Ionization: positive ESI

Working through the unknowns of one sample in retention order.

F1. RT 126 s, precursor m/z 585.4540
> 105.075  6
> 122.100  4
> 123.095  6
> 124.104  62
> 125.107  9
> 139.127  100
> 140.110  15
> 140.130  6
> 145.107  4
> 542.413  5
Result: Ion formula probably C37H61O5+. The call may need more than this one scan. Some main peaks are unassigned, so the spectrum may be mixed.

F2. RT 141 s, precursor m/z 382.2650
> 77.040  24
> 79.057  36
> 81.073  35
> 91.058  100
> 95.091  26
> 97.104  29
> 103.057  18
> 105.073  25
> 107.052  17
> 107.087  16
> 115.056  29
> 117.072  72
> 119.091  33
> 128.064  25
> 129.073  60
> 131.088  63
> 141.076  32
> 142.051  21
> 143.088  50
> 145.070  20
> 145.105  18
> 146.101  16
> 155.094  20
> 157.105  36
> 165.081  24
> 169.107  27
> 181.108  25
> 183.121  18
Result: Ion formula probably C21H36NO5+. The call may need more than this one scan. Some main peaks are unassigned, so the spectrum may be mixed.

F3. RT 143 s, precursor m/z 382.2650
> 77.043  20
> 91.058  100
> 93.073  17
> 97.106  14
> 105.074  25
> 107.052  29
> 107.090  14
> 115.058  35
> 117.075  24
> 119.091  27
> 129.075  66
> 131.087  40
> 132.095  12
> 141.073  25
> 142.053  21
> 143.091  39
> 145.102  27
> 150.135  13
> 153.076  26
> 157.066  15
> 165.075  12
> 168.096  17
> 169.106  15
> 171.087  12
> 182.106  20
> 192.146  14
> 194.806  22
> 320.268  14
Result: Ion formula probably C21H36NO5+. The call may need more than this one scan. Some main peaks are unassigned, so the spectrum may be mixed.

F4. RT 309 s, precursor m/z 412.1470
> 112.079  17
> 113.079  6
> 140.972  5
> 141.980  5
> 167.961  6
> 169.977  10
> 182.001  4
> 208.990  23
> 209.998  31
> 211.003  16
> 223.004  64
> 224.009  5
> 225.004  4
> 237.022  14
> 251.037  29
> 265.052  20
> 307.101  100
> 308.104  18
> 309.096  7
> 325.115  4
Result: Reads as iron adduct ion (FeC15H34NO6S+). (p = 0.64)

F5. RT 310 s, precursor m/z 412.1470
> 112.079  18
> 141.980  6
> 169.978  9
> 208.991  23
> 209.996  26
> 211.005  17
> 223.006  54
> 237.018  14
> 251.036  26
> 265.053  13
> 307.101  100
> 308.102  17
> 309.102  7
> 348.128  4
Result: Reads as iron adduct ion (FeC15H34NO6S+). (p = 0.64)

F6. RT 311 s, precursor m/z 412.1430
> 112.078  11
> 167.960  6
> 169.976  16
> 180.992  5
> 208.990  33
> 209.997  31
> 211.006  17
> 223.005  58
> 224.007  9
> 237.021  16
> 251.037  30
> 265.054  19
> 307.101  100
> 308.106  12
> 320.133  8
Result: Reads as iron adduct ion (FeC15H34NO6S+). (p = 0.64)

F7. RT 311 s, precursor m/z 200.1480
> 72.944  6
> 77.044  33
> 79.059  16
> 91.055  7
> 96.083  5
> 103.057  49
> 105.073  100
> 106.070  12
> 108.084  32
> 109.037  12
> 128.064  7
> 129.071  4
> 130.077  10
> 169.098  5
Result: Ion formula probably C11H22NS+. (p = 0.58).
Peaks:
105.073 = C5H13S+
103.057 = C5H11S+
91.055 = C7H7+

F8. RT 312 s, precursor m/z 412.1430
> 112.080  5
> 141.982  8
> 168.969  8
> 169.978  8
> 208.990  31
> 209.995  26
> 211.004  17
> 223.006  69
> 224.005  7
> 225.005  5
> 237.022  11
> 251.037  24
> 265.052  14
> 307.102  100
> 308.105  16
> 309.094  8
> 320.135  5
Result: Reads as iron adduct ion (FeC15H34NO6S+). (p = 0.64)

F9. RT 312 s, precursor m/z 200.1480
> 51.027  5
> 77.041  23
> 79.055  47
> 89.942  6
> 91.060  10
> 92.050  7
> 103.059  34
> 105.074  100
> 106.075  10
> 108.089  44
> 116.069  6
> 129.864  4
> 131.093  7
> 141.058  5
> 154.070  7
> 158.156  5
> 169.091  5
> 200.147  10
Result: Ion formula probably C11H22NS+.

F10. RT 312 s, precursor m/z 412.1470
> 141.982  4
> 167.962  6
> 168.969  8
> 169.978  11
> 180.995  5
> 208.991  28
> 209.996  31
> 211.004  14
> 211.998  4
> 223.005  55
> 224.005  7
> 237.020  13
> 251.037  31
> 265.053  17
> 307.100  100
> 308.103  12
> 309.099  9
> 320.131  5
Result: Reads as iron adduct ion (FeC15H34NO6S+). (p = 0.64)

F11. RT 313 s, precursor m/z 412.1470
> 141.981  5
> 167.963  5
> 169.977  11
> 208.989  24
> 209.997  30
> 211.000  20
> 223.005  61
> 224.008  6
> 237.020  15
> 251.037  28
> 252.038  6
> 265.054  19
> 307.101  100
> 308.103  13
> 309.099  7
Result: Reads as iron adduct ion (FeC15H34NO6S+). (p = 0.64)

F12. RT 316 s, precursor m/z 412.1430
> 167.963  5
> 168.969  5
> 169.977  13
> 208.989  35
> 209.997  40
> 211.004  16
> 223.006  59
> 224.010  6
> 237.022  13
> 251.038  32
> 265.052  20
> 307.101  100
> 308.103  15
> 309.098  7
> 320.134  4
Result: Reads as iron adduct ion (FeC15H34NO6S+). (p = 0.64)

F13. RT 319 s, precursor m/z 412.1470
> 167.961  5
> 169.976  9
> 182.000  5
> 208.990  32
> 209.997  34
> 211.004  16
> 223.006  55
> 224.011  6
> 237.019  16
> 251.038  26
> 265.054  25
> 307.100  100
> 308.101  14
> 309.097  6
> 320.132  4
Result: Reads as iron adduct ion (FeC15H34NO6S+). (p = 0.64)

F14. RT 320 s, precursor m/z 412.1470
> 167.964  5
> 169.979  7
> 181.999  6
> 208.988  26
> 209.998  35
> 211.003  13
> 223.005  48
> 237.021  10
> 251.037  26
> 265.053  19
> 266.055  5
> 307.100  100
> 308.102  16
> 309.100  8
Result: Reads as iron adduct ion (FeC15H34NO6S+). (p = 0.64)

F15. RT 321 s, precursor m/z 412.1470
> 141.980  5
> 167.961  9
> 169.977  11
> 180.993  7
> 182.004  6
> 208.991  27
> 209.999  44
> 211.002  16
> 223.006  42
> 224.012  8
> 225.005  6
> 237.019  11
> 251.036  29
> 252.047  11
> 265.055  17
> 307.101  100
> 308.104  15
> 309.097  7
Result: Reads as iron adduct ion (FeC15H34NO6S+). (p = 0.64)

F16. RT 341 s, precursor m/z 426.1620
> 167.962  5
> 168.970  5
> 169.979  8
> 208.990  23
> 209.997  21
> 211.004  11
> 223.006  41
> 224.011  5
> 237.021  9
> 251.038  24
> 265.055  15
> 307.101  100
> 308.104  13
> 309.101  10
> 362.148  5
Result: Reads as iron adduct ion (FeC16H36NO6S+). (p = 0.60)

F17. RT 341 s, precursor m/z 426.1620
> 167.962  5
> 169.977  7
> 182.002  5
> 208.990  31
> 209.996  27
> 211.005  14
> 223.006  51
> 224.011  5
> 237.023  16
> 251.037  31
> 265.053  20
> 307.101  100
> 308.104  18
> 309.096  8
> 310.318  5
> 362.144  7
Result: Reads as iron adduct ion (FeC16H36NO6S+). (p = 0.60)

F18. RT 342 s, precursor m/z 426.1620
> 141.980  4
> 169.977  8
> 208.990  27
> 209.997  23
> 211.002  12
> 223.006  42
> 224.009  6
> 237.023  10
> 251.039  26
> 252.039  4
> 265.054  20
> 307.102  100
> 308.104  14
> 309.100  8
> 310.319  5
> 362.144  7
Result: Reads as iron adduct ion (FeC16H36NO6S+). (p = 0.60)

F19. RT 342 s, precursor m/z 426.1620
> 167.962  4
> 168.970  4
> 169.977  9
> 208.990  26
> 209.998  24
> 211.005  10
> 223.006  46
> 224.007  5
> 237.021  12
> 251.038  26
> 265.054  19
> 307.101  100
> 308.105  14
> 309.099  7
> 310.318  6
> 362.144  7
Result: Reads as iron adduct ion (FeC16H36NO6S+). (p = 0.60)
